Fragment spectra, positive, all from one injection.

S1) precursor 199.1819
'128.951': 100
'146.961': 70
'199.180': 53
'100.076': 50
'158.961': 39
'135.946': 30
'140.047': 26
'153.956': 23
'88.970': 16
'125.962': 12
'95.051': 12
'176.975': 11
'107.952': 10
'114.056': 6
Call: By mass alone: 100.076 C5H10NO+. Retention 4.6 min.

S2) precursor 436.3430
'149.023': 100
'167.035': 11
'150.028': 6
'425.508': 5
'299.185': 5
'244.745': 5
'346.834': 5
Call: C26H46NO4+; most likely C26H42O4 as [M+NH4]+. No structure assigned. Likely class: Benzene and substituted derivatives. Confidence 0.83. Retention 4.8 min.
Candidates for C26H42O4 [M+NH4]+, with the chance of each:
- 0.10 Dinonyl phthalate, CCCCCCCCCOC(=O)c1ccccc1C(=O)OCCCCCCCCC
- 0.03 dinonan-2-yl benzene-1,3-dicarboxylate, CCCCCCCC(C)OC(=O)c1cccc(C(=O)OC(C)CCCCCCC)c1
- 0.03 Di(2,6-dimethyl-4-heptyl) phthalate, CC(C)CC(CC(C)C)OC(=O)c1ccccc1C(=O)OC(CC(C)C)CC(C)C
- 0.84 other
Peaks:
- 149.023: C8H5O3+
- 167.035: C8H7O4+

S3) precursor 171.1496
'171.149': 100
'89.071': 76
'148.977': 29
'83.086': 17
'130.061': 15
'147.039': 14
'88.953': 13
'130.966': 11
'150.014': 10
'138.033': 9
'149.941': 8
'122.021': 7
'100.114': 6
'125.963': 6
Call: C9H19N2O+; most likely C9H18N2O as [M+H]+. No structure assigned. Retention 4.8 min.

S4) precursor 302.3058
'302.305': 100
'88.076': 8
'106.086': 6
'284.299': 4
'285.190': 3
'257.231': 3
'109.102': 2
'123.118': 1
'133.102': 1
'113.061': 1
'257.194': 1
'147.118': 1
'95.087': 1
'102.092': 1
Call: Ion formula C18H40NO2+; adduct and structure open. Retention 5.0 min.

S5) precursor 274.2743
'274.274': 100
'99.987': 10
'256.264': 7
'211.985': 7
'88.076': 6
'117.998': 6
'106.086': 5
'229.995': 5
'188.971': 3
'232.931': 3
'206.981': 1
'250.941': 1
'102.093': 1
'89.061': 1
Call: Ion formula C16H36NO2+; adduct and structure open. Retention 4.7 min.

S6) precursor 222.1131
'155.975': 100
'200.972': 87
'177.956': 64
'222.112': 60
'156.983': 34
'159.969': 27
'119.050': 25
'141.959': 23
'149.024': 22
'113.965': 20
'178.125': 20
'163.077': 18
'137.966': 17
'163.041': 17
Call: Best ion formula, uncertain: C12H16NO3+. This scan alone may not settle the call. Some main peaks are unassigned, so the spectrum may be mixed. Retention 5.0 min.

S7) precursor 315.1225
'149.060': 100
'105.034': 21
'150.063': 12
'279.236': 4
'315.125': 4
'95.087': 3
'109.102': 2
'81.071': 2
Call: [M+H]+ of C18H18O5; probably Diethylene glycol dibenzoate, O=C(OCCOCCOC(=O)c1ccccc1)c1ccccc1 or a near isomer. Confidence 0.88. Retention 5.0 min.
Candidates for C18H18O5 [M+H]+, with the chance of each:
- 0.42 Diethylene glycol dibenzoate, O=C(OCCOCCOC(=O)c1ccccc1)c1ccccc1
- 0.58 other
Peaks:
- 105.034: C7H5O+
- 149.060: C9H9O2+
- 315.125: precursor

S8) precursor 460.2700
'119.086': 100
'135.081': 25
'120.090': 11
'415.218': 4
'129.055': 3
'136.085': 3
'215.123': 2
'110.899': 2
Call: Best ion formula, uncertain: C26H38NO6+. This scan alone may not settle the call. Confidence 0.86. Retention 4.9 min.
Peaks:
- 119.086: C9H11+
- 135.081: C9H11O+

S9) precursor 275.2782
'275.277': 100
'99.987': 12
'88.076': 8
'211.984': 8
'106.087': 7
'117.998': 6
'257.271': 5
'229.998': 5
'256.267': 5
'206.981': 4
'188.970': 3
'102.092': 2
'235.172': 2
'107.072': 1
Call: No annotation. Retention 4.5 min.

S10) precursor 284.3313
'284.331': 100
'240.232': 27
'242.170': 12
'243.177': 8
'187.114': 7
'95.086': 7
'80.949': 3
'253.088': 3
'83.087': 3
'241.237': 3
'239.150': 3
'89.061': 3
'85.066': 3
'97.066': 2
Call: Best ion formula, uncertain: C19H42N+. This scan alone may not settle the call. Retention 5.0 min.

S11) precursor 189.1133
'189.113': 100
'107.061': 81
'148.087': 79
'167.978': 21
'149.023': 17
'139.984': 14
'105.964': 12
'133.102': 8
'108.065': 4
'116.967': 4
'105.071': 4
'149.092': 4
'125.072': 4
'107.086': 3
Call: Best ion formula, uncertain: C10H13N4+. The call may need more than this one scan. Confidence 0.84. Retention 5.0 min.
Peaks:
- 107.061: C6H7N2+ (loss of C4H6N2)
- 107.086: C8H11+ (loss of C2H2N4)
- 148.087: C8H10N3+ (loss of C2H3N)
- 189.113: precursor

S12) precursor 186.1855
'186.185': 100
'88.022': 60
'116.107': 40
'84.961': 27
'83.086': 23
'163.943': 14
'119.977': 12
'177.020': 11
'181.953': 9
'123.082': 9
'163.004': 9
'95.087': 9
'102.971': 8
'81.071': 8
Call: Best ion formula, uncertain: C11H24NO+. Retention 4.9 min.

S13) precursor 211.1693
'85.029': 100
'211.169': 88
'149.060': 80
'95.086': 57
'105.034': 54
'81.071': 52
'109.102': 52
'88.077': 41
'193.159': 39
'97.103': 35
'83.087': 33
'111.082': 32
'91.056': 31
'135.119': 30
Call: Ion formula C13H23O2+; adduct and structure open. This scan alone may not settle the call. Retention 5.1 min.

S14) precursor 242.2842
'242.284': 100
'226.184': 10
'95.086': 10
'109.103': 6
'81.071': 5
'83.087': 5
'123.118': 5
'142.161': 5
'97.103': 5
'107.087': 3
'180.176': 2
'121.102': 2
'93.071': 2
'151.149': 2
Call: Best ion formula, uncertain: C16H36N+. Retention 5.1 min.

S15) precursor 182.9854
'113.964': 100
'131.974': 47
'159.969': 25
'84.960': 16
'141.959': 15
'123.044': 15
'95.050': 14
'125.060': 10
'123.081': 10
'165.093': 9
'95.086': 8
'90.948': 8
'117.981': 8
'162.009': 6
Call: Reads as inorganic or metal-containing ion. Confidence 0.80. Retention 4.6 min.

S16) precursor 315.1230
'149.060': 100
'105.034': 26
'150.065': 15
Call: Best ion formula, uncertain: C18H19O5+. May be an in-source fragment. Confidence 0.80. Retention 4.6 min.
Peaks:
- 105.034: C7H5O+
- 149.060: C9H9O2+

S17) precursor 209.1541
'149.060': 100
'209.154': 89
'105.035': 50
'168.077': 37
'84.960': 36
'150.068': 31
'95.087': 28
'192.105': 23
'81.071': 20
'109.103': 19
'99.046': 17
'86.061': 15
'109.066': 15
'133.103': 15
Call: Ion formula C13H21O2+; adduct and structure open. This scan alone may not settle the call. Some main peaks are unassigned, so the spectrum may be mixed. Retention 4.6 min.

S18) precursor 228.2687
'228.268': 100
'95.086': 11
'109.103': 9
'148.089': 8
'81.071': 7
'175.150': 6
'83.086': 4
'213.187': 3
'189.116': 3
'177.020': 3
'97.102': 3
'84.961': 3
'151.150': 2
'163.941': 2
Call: Ion formula C15H34N+; adduct and structure open. This scan alone may not settle the call. Retention 4.9 min.

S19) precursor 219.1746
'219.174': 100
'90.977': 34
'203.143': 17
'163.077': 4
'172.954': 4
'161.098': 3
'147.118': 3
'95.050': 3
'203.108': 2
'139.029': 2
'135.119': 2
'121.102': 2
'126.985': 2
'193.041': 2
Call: Best ion formula, uncertain: C15H23O+. Retention 4.9 min.

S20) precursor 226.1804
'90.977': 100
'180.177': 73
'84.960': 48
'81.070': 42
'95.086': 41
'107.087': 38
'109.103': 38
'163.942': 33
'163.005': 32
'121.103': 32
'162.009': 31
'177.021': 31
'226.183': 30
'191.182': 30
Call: Best ion formula, uncertain: C13H24NO2+. Some main peaks are unassigned, so the spectrum may be mixed. Retention 4.8 min.

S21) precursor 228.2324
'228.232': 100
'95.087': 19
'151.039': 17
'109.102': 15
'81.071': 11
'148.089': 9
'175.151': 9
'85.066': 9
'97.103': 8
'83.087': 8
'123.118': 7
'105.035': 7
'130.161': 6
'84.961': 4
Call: Best ion formula, uncertain: C14H30NO+. Retention 5.0 min.

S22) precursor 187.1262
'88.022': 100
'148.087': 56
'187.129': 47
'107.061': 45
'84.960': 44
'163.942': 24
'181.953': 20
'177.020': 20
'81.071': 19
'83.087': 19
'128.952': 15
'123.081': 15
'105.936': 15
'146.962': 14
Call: Best ion formula, uncertain: C9H19N2S+. Some main peaks are unassigned, so the spectrum may be mixed. Retention 4.4 min.

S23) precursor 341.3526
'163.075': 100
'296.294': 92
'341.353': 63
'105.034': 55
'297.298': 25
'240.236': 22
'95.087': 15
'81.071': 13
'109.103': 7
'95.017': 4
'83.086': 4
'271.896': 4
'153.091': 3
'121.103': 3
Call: C21H45N2O+; most likely C21H44N2O as [M+H]+. No structure assigned. Retention 5.0 min.

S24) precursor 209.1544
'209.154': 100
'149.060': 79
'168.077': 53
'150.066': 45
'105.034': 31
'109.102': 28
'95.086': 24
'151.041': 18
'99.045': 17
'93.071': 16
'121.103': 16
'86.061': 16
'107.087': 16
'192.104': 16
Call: Ion formula C13H21O2+; adduct and structure open. This scan alone may not settle the call. Some main peaks are unassigned, so the spectrum may be mixed. Retention 5.0 min.

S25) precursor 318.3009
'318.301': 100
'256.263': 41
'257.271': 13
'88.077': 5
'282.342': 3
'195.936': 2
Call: C18H40NO3+; most likely C18H39NO3 as [M+H]+. No structure assigned. Confidence 0.78. Retention 4.4 min.
Peaks:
- 88.077: C4H10NO+
- 256.263: C16H34NO+ (loss of C2H6O2)
- 318.301: precursor

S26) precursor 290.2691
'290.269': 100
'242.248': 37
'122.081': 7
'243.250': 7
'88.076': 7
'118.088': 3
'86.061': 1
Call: C16H36NO3+; most likely C16H35NO3 as [M+H]+. No structure assigned. Likely class: Organonitrogen compounds. Confidence 0.81. Retention 4.4 min.
Candidates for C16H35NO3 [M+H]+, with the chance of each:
- 0.46 N,N-bis(2-hydroxyethyl)dodecan-1-amine oxide, CCCCCCCCCCCC[N+]([O-])(CCO)CCO
- 0.54 other
Peaks:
- 88.076: C4H10NO+
- 122.081: C4H12NO3+
- 242.248: C15H32NO+ (loss of CH4O2)
- 290.269: precursor

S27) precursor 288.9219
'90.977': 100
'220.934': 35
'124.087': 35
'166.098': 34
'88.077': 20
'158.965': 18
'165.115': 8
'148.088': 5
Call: Reads as inorganic or metal-containing ion. Confidence 0.80. Retention 4.6 min.

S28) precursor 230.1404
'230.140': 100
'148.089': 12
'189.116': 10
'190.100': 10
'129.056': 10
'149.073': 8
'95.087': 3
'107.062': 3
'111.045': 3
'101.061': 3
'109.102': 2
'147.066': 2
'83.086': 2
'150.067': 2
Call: Best ion formula, uncertain: C12H16N5+. The call may need more than this one scan. Retention 5.0 min.

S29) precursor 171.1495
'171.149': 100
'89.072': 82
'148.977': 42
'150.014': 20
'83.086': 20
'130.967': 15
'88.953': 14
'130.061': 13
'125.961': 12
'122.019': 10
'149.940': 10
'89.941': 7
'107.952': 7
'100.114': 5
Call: C9H19N2O+; most likely C9H18N2O as [M+H]+. No structure assigned. Retention 4.4 min.

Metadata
Listed for the study as a whole: Homo sapiens, environmental samples
MS platform: Orbitrap (Q-Exactive)
Preparation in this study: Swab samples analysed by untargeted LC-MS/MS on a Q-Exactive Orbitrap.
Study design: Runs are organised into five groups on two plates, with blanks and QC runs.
Material: swab
Repository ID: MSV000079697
